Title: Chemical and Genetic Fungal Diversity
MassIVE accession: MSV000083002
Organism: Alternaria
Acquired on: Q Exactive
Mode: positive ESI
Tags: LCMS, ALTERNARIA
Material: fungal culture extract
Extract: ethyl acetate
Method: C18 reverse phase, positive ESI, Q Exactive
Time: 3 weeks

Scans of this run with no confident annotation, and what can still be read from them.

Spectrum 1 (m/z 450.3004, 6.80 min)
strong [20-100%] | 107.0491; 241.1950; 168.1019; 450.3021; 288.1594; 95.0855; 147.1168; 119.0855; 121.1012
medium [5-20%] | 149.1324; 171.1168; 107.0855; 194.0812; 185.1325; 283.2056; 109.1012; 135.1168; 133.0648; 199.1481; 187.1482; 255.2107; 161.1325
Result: Ion formula probably C29H40NO3+. Confidence 0.74.
Fragment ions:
m/z 450.3021 C29H40NO3+ (precursor)
m/z 288.1594 C17H22NO3+
m/z 283.2056 C20H27O+
m/z 255.2107 C19H27+
m/z 241.1950 C18H25+
m/z 199.1481 C15H19+
m/z 194.0812 C10H12NO3+
m/z 187.1482 C14H19+
m/z 185.1325 C14H17+
m/z 171.1168 C13H15+
m/z 168.1019 C9H14NO2+
m/z 161.1325 C12H17+
m/z 149.1324 C11H17+
m/z 133.0648 C9H9O+
m/z 119.0855 C9H11+
m/z 109.1012 C8H13+
m/z 107.0855 C8H11+
m/z 107.0491 C7H7O+
m/z 95.0855 C7H11+

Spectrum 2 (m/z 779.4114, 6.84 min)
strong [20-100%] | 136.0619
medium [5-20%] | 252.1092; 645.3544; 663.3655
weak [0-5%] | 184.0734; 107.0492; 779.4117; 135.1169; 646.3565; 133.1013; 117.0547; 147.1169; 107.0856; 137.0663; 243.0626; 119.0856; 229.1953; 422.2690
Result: Likely formula C44H54N6O7 ([M+H]+, ion C44H55N6O7+). Class: Prenol lipids. Confidence 0.80.
Fragment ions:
m/z 779.4117 C44H55N6O7+ (precursor)
m/z 663.3655 C39H47N6O4+
m/z 252.1092 C10H14N5O3+
m/z 136.0619 C5H6N5+
m/z 107.0492 C7H7O+

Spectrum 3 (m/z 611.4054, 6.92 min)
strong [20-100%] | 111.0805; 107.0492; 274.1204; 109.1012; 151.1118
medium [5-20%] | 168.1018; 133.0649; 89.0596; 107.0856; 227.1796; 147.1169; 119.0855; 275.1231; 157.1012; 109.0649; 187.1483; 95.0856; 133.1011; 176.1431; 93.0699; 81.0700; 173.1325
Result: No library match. Tentative formulas, best first: C36H55N2O6+ (score 0.53, explains 100%). Assuming C36H55N2O6+: fragments: 227.1796 C17H23+, 187.1483 C14H19+, 176.1431 C12H18N+, 173.1325 C13H17+, 168.1018 C9H14NO2+, 157.1012 C12H13+, 151.1118 C10H15O+, 133.0649 C9H9O+, 119.0855 C9H11+, 111.0805 C7H11O+, 109.1012 C8H13+, 109.0649 C7H9O+, 107.0856 C8H11+, 107.0492 C7H7O+, 95.0856 C7H11+, 93.0699 C7H9+, 81.0700 C6H9+.

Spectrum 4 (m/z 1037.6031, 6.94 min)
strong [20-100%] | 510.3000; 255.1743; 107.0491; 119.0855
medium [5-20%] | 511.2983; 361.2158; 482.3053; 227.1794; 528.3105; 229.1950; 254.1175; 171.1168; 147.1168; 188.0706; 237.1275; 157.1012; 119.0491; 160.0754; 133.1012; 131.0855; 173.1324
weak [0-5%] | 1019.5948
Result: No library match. No formula scored well. Small ions: 173.1324 C13H17+, 171.1168 C13H15+, 157.1012 C12H13+, 131.0855 C10H11+, 119.0855 C9H11+, 107.0491 C7H7O+.

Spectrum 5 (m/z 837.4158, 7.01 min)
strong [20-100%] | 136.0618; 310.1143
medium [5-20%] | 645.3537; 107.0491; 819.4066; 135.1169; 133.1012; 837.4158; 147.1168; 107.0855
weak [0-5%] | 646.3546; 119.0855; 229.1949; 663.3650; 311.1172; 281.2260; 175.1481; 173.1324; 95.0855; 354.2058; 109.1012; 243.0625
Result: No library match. No formula scored well. Small ions: 136.0618 C5H6N5+, 107.0855 C8H11+, 107.0491 C7H7O+.

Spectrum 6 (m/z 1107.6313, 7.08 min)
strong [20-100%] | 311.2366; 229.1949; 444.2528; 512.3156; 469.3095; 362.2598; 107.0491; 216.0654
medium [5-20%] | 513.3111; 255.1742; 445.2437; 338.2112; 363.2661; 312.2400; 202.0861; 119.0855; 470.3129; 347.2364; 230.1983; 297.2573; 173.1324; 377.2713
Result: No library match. No formula scored well. Small ions: 173.1324 C13H17+, 119.0855 C9H11+, 107.0491 C7H7O+.

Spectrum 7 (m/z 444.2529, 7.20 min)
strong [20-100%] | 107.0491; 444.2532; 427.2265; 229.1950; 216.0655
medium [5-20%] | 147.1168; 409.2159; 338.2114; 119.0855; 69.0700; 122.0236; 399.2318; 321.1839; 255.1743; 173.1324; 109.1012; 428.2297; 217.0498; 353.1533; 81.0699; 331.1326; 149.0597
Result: Ion formula probably C29H34NO3+. Confidence 0.59.
Fragment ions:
m/z 444.2532 C29H34NO3+ (precursor)
m/z 427.2265 C29H31O3+ loss of NH3
m/z 409.2159 C29H29O2+ loss of H2O + NH3
m/z 399.2318 C28H31O2+ loss of CH3NO
m/z 338.2114 C22H28NO2+
m/z 331.1326 C22H19O3+
m/z 321.1839 C22H25O2+
m/z 255.1743 C18H23O+
m/z 229.1950 C17H25+
m/z 216.0655 C12H10NO3+
m/z 173.1324 C13H17+
m/z 149.0597 C9H9O2+
m/z 122.0236 C6H4NO2+
m/z 119.0855 C9H11+
m/z 109.1012 C8H13+
m/z 107.0491 C7H7O+
m/z 81.0699 C6H9+
m/z 69.0700 C5H9+

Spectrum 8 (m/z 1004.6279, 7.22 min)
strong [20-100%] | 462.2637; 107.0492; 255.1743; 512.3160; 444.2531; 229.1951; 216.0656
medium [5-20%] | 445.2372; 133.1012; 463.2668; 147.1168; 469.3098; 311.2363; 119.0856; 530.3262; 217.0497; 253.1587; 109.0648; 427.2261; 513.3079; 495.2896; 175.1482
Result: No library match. No formula scored well. Small ions: 119.0856 C9H11+, 109.0648 C7H9O+, 107.0492 C7H7O+.
